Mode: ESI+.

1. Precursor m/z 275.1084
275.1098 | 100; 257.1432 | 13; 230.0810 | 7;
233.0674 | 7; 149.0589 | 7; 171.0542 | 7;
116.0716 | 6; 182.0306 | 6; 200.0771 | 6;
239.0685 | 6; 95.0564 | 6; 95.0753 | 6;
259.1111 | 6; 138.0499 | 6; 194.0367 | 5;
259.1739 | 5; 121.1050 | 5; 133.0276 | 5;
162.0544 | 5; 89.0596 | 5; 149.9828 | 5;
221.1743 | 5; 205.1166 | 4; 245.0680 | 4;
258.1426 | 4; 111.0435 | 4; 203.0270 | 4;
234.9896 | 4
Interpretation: Precursor loses C2H5NO2 to 200.0771. Low-mass fragments fit 89.0596 C4H9O2+. Possible markers: 89.0596 (polyethylene glycol unit). No formula scored well. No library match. tR 0.7 min.

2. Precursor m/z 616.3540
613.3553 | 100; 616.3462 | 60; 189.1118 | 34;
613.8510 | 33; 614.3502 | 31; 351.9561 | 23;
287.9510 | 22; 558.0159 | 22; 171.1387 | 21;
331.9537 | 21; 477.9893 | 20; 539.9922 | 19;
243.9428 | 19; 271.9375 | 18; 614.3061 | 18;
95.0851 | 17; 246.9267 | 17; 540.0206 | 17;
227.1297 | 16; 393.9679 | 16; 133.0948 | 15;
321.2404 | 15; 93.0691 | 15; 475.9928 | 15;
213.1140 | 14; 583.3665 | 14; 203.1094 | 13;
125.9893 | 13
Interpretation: Low-mass fragments fit 95.0851 C7H11+, 93.0691 C7H9+. No formula scored well. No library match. tR 4.8 min.

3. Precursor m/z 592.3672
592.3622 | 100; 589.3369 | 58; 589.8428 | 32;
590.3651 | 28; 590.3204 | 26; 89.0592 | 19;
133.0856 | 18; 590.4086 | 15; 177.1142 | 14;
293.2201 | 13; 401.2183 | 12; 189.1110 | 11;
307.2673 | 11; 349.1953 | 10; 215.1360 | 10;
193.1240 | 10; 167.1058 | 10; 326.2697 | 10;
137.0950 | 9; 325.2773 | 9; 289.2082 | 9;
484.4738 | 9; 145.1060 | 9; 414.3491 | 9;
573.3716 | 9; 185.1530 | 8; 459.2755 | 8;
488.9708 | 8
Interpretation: Low-mass fragments fit 133.0856 C6H13O3+, 89.0592 C4H9O2+. Possible markers: 133.0856 (polyethylene glycol unit), 89.0592 (polyethylene glycol unit). No formula scored well. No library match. tR 5.3 min.

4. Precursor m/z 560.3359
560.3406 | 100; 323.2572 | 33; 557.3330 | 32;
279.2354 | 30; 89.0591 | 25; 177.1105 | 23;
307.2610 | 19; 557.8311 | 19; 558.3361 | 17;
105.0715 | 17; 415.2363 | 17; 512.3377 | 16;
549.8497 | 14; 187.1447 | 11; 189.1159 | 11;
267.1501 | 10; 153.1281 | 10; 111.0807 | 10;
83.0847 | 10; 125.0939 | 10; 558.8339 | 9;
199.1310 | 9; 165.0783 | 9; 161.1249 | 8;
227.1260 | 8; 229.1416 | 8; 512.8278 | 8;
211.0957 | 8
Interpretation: Low-mass fragments fit 111.0807 C7H11O+, 89.0591 C4H9O2+, 83.0847 C6H11+. Possible markers: 89.0591 (polyethylene glycol unit). No formula scored well. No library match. tR 5.9 min.

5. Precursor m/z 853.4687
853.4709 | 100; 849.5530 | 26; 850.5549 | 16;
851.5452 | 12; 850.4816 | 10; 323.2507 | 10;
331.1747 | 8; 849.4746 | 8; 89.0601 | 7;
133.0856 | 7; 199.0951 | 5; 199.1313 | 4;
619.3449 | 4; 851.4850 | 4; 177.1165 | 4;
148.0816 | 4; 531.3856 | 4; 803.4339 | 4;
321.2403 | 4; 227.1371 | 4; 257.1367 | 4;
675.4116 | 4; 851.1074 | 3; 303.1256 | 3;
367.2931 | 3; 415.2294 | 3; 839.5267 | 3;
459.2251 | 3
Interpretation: Low-mass fragments fit 133.0856 C6H13O3+, 89.0601 C4H9O2+. Possible markers: 133.0856 (polyethylene glycol unit), 89.0601 (polyethylene glycol unit). No formula scored well. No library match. tR 6.0 min.

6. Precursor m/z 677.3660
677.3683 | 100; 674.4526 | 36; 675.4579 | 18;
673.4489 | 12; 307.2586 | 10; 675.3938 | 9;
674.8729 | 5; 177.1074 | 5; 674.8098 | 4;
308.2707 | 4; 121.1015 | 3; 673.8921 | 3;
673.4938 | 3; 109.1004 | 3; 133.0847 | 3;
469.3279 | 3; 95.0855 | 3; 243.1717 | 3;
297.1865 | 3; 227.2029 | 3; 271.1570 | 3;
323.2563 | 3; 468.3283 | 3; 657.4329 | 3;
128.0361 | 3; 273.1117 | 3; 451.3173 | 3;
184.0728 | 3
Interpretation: Low-mass fragments fit 121.1015 C9H13+, 109.1004 C8H13+, 95.0855 C7H11+. No formula scored well. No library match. tR 6.0 min.

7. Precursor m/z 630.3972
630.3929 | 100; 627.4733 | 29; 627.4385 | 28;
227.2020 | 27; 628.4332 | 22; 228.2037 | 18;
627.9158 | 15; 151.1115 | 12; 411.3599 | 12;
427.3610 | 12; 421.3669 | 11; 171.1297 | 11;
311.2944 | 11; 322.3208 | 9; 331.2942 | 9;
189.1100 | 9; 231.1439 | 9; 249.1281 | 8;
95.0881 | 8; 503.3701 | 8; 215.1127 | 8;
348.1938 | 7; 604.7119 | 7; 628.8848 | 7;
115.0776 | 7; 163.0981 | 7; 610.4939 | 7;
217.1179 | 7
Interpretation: Low-mass fragments fit 151.1115 C10H15O+. No formula scored well. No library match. tR 8.3 min.

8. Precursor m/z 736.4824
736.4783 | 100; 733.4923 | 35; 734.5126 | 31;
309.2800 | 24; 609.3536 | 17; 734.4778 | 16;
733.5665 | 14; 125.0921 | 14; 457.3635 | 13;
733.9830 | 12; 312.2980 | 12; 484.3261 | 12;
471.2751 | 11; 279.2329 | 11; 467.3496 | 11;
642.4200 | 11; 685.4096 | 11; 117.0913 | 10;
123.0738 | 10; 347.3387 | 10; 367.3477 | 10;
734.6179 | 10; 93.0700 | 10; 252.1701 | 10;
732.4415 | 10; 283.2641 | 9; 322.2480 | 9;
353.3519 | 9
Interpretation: Low-mass fragments fit 117.0913 C6H13O2+, 93.0700 C7H9+. No formula scored well. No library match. tR 8.7 min.

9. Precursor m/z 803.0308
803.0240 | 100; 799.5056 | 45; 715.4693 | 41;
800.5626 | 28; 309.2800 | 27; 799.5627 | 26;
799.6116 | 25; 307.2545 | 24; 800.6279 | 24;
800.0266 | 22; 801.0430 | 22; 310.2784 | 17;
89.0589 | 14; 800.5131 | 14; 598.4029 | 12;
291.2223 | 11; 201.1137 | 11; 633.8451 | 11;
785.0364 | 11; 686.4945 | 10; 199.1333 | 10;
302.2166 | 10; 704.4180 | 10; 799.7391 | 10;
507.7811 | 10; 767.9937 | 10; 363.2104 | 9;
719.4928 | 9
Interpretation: Precursor loses H2O + NH3 to 767.9937. Low-mass fragments fit 89.0589 C4H9O2+. Possible markers: 89.0589 (polyethylene glycol unit). No formula scored well. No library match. tR 8.9 min.

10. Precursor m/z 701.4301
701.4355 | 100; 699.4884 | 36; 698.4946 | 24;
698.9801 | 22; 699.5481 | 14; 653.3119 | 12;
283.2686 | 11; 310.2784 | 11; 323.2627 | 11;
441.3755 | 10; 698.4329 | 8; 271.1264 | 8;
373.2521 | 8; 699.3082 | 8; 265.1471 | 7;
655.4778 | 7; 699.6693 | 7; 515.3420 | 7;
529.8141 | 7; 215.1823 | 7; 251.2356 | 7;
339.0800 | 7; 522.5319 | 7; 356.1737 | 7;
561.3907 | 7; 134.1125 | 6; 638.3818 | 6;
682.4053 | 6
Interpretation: No formula scored well. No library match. tR 9.1 min.

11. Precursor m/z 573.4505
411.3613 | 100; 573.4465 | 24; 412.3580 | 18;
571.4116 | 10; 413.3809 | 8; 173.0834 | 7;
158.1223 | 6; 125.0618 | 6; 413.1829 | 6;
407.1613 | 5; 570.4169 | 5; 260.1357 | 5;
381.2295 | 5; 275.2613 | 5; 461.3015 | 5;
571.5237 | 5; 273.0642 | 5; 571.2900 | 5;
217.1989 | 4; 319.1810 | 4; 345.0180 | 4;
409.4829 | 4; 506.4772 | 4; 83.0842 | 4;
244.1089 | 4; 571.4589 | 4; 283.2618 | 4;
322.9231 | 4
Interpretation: Ion formula probably C36H61O5+. Confidence 0.77. tR 9.2 min.

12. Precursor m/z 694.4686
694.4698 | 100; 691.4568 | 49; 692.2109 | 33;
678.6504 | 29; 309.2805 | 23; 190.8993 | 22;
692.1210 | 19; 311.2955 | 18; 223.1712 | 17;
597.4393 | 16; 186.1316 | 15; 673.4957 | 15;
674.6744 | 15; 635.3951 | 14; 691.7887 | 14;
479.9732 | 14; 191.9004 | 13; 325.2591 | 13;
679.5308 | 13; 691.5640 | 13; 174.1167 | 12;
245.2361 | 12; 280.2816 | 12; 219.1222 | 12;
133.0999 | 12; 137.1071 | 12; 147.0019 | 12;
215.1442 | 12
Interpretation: Precursor loses C3H9N to 635.3951. Low-mass fragments fit 137.1071 C8H13N2+. No formula scored well. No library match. tR 9.4 min.

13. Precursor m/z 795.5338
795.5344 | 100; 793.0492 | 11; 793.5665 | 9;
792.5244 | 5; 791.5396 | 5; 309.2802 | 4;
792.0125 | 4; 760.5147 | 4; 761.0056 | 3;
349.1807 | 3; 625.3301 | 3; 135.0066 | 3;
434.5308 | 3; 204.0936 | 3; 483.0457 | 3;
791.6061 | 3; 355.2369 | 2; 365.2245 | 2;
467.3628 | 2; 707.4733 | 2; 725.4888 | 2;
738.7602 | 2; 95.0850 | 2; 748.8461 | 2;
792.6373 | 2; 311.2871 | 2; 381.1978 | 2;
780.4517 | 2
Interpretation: Low-mass fragments fit 95.0850 C7H11+. No formula scored well. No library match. tR 10.0 min.

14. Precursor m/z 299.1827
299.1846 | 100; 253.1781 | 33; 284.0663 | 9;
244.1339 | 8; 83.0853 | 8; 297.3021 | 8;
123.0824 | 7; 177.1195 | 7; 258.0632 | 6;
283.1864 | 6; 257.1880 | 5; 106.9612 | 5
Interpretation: Precursor loses CH2O2 to 253.1781. Low-mass fragments fit 83.0853 C6H11+. No formula scored well. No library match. tR 10.5 min.
